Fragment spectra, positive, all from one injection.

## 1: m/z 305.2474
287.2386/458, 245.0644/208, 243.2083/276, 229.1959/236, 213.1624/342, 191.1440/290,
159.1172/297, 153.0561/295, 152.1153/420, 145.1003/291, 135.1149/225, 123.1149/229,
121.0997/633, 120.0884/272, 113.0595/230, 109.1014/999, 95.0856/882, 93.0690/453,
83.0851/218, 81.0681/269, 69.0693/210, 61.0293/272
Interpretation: The ion is C20H33O2+. RT = 4.5 min

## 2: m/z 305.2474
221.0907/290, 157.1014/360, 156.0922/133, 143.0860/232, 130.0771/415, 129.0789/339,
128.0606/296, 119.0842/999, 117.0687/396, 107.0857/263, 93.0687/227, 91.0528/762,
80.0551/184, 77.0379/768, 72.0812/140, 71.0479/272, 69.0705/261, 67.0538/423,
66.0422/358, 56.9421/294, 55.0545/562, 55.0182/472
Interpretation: Likely formula C20H32O2 ([M+H]+, ion C20H33O2+). RT = 4.5 min

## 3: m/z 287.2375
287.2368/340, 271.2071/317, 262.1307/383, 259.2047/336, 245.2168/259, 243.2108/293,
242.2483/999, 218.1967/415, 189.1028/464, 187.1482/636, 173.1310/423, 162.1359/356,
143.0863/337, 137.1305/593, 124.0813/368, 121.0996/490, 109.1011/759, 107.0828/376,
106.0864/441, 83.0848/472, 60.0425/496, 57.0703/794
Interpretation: The ion is C20H31O+. Much of the strong signal is not assigned to this ion. RT = 4.5 min

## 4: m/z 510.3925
184.0729/107, 166.0627/58 "C5H13NO3P+", 127.0019/44, 126.0025/50, 124.9998/360 "C2H6O4P+", 105.1103/54,
104.1069/740 "C5H14NO+", 98.9837/56 "H4O4P+", 87.0994/65, 86.0965/999 "C5H12N+", 79.0543/31, 71.0839/29,
71.0716/23, 60.0814/307 "C3H10N+", 59.0730/68, 57.0699/153 "C4H9+", 57.0337/30
Interpretation: Likely formula C26H56NO6P ([M+H]+, ion C26H57NO6P+). Class: Glycerophospholipids. Confidence 0.88. RT = 4.6 min

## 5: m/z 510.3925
510.3917/538 "C26H57NO6P+ (precursor)", 495.3914/24, 184.0733/119, 133.0852/97, 124.9996/76 "C2H6O4P+", 105.1104/75,
104.1067/999 "C5H14NO+", 89.0593/76, 86.0970/41 "C5H12N+", 85.0999/44, 71.0855/43 "C5H11+"
Interpretation: Likely formula C26H56NO6P ([M+H]+, ion C26H57NO6P+). Class: Glycerophospholipids. Confidence 0.94. RT = 4.6 min

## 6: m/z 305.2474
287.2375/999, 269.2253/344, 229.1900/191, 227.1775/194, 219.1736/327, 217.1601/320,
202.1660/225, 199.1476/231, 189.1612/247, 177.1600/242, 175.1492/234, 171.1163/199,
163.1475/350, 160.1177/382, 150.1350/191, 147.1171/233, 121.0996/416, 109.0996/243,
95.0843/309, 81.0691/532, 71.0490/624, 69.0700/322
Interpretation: The ion is C20H33O2+. RT = 4.6 min

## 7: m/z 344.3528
247.1445/50, 212.8435/25, 210.1286/30, 209.0965/58, 172.0857/47, 159.0824/27,
155.0873/48, 142.9204/25, 131.0856/47, 129.0710/52, 106.0855/79 "C4H12NO2+", 95.0494/70,
81.9493/46, 75.0629/40, 74.0598/999 "C3H8NO+", 71.0849/275 "C5H11+", 69.0704/65 "C5H9+", 68.0488/58 "C4H6N+",
58.0650/78 "C3H8N+", 57.0698/390 "C4H9+", 57.0335/129 "C3H5O+", 56.0494/220 "C3H6N+"
Interpretation: Likely formula C21H45NO2 ([M+H]+, ion C21H46NO2+). Confidence 0.89. RT = 4.6 min

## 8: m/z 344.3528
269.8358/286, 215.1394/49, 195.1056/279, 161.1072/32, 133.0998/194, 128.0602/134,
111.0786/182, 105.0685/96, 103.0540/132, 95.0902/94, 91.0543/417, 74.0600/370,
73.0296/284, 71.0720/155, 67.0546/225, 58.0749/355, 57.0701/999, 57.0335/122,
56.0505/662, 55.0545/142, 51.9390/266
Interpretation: Ion formula probably C21H46NO2+. A better scan would help confirm this. RT = 4.6 min

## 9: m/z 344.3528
313.1756/100, 273.2009/86, 233.0942/46, 231.1145/46, 211.1116/62, 199.1111/77,
189.0439/95, 183.1116/55, 156.8884/105, 144.0893/35, 143.0843/92, 91.0550/81,
88.0756/162 "C4H10NO+", 85.1011/77 "C6H13+", 75.0630/56, 74.0603/999 "C3H8NO+", 73.0650/54 "C4H9O+", 71.0855/417 "C5H11+",
58.0756/209, 57.0704/505 "C4H9+", 57.0339/250 "C3H5O+", 56.0516/41
Interpretation: Ion formula probably C21H46NO2+. Confidence 0.58. RT = 4.7 min

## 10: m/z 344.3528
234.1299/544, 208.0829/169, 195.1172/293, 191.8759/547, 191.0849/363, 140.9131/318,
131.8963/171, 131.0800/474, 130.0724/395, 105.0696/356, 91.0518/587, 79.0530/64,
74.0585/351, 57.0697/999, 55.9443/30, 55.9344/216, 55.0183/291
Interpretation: The ion is C21H46NO2+. A better scan would help confirm this. Much of the strong signal is not assigned to this ion. RT = 4.7 min

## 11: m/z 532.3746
223.1487/67 "C17H19+", 150.0686/63, 146.9797/94, 125.0000/69, 105.1103/75, 104.1071/729 "C5H14NO+",
103.0387/96 "C4H7O3+", 100.1106/52, 89.0591/76, 87.0417/56, 86.0964/999 "C5H12N+", 85.1006/50 "C6H13+",
82.0354/58, 81.0687/69, 75.0453/59, 73.0742/52, 71.0839/145, 71.0724/199,
67.0545/84 "C5H7+", 60.0813/96 "C3H10N+", 57.0699/156 "C4H9+", 55.0546/70 "C4H7+"
Interpretation: Likely the lipid LPC O-18:0 (C26H56NO6P, [M+Na]+). Confidence 0.71. RT = 4.8 min

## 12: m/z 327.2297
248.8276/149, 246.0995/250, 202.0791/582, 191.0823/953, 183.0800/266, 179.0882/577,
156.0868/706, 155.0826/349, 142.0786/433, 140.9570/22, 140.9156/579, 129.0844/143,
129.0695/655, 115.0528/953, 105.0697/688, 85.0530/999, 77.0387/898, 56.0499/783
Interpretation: Ion formula probably C22H31O2+. A better scan would help confirm this. Much of the strong signal is not assigned to this ion. RT = 5.1 min

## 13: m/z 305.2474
208.1105/99, 188.0629/200, 165.0576/98, 159.1147/225, 157.1010/142 "C12H13+", 132.0910/116,
128.0614/504 "C10H8+•", 122.0715/172, 121.0873/386, 119.0828/368, 117.0713/157, 109.0989/406,
108.0768/161, 104.0590/262, 96.0284/198, 91.0542/999 "C7H7+", 81.0693/433 "C6H9+", 81.0511/186,
77.0379/636 "C6H5+", 72.9364/67, 65.0372/220, 55.0543/847 "C4H7+"
Interpretation: Likely formula C20H32O2 ([M+H]+, ion C20H33O2+). Confidence 0.79. RT = 5.1 min

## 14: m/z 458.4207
458.4183/560 "C27H56NO4+ (precursor)", 381.7668/33, 379.1608/29, 326.3131/54, 325.3097/322 "C21H41O2+", 287.0574/36,
174.1485/999 "C9H20NO2+", 156.1384/135 "C9H18NO+", 143.0829/40, 133.1020/50 "C10H13+", 133.0622/50, 127.1101/33,
114.0912/31, 102.0708/52, 98.0957/51 "C6H12N+", 96.0813/46 "C6H10N+", 85.1003/34, 81.0683/38,
71.0839/33, 59.0496/136 "C3H7O+", 58.0643/26, 57.0685/39
Interpretation: Likely formula C27H55NO4 ([M+H]+, ion C27H56NO4+). Class: Fatty Acyls. Confidence 0.89. RT = 5.1 min.
Chance of each structure for C27H55NO4 [M+H]+: 0.10 CCCCCCCCCCCCCCCCCC(=O)OC(C)CN(CC(C)O)CC(C)O (in silico) | 0.90 not listed

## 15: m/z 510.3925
362.1831/137, 184.0714/107, 184.0334/64, 166.0766/118, 166.0623/109 "C5H13NO3P+", 124.9987/724,
123.0034/100, 109.0999/145, 104.1070/718 "C5H14NO+", 98.9827/141, 89.0595/193, 86.0964/999 "C5H12N+",
85.0304/246, 79.0532/114 "C6H7+", 73.0635/86, 71.0727/414, 69.0326/138 "C4H5O+", 60.0813/644 "C3H10N+",
58.0656/188 "C3H8N+", 57.0707/78 "C4H9+", 57.0334/97 "C3H5O+", 56.0485/106 "C3H6N+"
Interpretation: Ion formula probably C26H57NO6P+. Class: Glycerophospholipids. Confidence 0.62. RT = 5.1 min

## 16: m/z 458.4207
458.4207/809 "C27H56NO4+ (precursor)", 363.3069/86, 339.2896/35, 326.3119/274, 325.3091/580 "C21H41O2+", 239.0981/90,
214.1201/39, 198.2279/53, 184.0734/33, 174.1492/999 "C9H20NO2+", 156.1361/71, 145.0544/56,
133.0851/41, 112.1121/50 "C7H14N+", 99.0993/35, 98.0951/35, 97.0997/35, 95.0832/42,
89.0596/46, 85.0290/35, 83.0845/89 "C6H11+", 60.0812/39
Interpretation: Ion formula probably C27H56NO4+. Confidence 0.88. RT = 5.1 min.
Chance of each structure: 0.17 CCCCCC(C)C(C)(C)CC(C)(C(=O)OCC(O)CNCCCCCCO)C(C)(C)C as [M+H]+ | 0.04 26-methoxy-26-oxohexacosanoic acid, COC(=O)CCCCCCCCCCCCCCCCCCCCCCCCC(=O)O as [M+NH4]+ | 0.79 not listed

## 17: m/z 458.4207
175.1525/88, 174.1486/479 "C9H20NO2+", 156.1379/713 "C9H18NO+", 117.0540/96 "C5H9O3+", 116.1061/344 "C6H14NO+", 114.0909/134 "C6H12NO+",
112.1127/99 "C7H14N+", 103.0192/90, 99.1004/188, 98.0960/599 "C6H12N+", 96.0819/89, 94.0655/116 "C6H8N+",
85.1014/252 "C6H13+", 83.0839/148, 81.0707/263 "C6H9+", 71.0860/379 "C5H11+", 70.0647/149 "C4H8N+", 69.0694/160 "C5H9+",
59.0495/327 "C3H7O+", 57.0704/999 "C4H9+", 56.0494/133 "C3H6N+", 55.0544/170 "C4H7+"
Interpretation: Likely formula C27H55NO4 ([M+H]+, ion C27H56NO4+). Confidence 0.81. RT = 5.1 min

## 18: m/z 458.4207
243.1096/142, 165.0882/106, 156.1370/325, 142.0760/118, 115.0982/163, 114.0923/136,
111.0662/104, 98.0969/999 "C6H12N+", 83.0483/144 "C5H7O+", 81.0717/167, 72.0882/199, 71.0864/108 "C5H11+",
70.0655/263 "C4H8N+", 68.0494/125 "C4H6N+", 59.0483/379 "C3H7O+", 58.0652/264 "C3H8N+", 58.0411/116, 57.0698/984 "C4H9+",
57.0580/164, 56.9636/109, 56.0495/347 "C3H6N+", 55.0545/460 "C4H7+"
Interpretation: Ion formula probably C27H56NO4+. A better scan would help confirm this. Confidence 0.76. RT = 5.1 min

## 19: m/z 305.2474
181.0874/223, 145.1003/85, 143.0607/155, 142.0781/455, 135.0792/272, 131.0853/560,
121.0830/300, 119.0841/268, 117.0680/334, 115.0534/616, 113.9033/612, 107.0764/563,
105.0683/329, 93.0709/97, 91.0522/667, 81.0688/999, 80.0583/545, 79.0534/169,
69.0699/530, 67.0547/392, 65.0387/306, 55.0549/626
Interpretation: Likely formula C20H32O2 ([M+H]+, ion C20H33O2+). RT = 5.1 min

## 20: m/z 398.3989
217.1670/114, 205.1018/240, 168.0838/230, 152.1441/117 "C10H18N+", 141.0687/144, 136.0742/111,
126.0907/999, 110.0961/201, 98.0967/614, 96.0790/178, 95.0833/237, 94.0642/259,
86.0968/482, 84.0802/328, 83.0858/219 "C6H11+", 81.0695/106 "C6H9+", 69.0694/248 "C5H9+", 69.0570/276,
60.0812/225, 57.0687/310, 56.9638/218, 55.0537/578 "C4H7+"
Interpretation: Ion formula probably C25H52NO2+. Confidence 0.71. RT = 5.1 min

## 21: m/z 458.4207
179.0810/101, 175.1091/71, 174.1486/130 "C9H20NO2+", 156.1391/110 "C9H18NO+", 135.0785/97, 130.1233/103 "C7H16NO+",
108.9582/102, 99.0999/133, 98.0960/636 "C6H12N+", 96.0819/84, 94.9801/72, 82.0653/130 "C5H8N+",
81.0689/101 "C6H9+", 71.0836/85, 70.0648/252 "C4H8N+", 69.0702/110 "C5H9+", 67.0542/201 "C5H7+", 59.0493/469 "C3H7O+",
57.0698/999 "C4H9+", 56.9635/90, 55.0550/145 "C4H7+", 53.0370/107
Interpretation: Ion formula probably C27H56NO4+. Confidence 0.63. RT = 5.2 min

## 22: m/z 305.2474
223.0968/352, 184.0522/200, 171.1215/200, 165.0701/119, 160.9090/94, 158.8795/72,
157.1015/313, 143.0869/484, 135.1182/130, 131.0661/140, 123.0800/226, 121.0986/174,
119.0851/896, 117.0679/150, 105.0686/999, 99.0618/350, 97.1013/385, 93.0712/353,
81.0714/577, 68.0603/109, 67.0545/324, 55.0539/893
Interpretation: The ion is C20H33O2+. RT = 5.2 min

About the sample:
Organism: Tunicata
Instrument: 6545 Q-TOF LC/MS
Preparation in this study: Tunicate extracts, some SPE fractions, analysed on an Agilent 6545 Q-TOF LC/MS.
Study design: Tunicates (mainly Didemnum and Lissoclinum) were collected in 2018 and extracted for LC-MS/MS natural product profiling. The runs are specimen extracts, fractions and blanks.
Method: Agilent 6545 Q-TOF LC/MS
Material: tunicate
Title: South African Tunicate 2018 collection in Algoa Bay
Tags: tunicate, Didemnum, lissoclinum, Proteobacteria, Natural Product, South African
